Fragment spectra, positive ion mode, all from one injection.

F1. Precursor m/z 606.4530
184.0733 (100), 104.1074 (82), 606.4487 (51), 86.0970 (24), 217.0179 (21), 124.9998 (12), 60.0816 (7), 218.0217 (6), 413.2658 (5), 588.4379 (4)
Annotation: Small ions: 104.1074 C5H14NO+, 86.0970 C5H12N+. Observed at 8.1 min.

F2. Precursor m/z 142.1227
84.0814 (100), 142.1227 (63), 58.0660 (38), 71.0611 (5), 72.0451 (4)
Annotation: Peaks explained: 84.0814 C5H10N+, 58.0660 C3H8N+. C8H16NO+; most likely C8H15NO as [M+H]+. No structure assigned. Observed at 8.1 min.

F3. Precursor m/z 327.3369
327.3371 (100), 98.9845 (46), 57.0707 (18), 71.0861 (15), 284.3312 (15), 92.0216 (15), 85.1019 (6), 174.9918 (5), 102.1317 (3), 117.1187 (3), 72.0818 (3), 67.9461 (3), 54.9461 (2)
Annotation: Fragments: 284.3312 C19H42N+, 85.1019 C6H13+, 71.0861 C5H11+, 57.0707 C4H9+. C20H43N2O+; most likely C20H42N2O as [M+H]+. No structure assigned. Observed at 8.1 min.

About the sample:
Species: Homo sapiens
Mass spectrometer: Q-Exactive MS
Study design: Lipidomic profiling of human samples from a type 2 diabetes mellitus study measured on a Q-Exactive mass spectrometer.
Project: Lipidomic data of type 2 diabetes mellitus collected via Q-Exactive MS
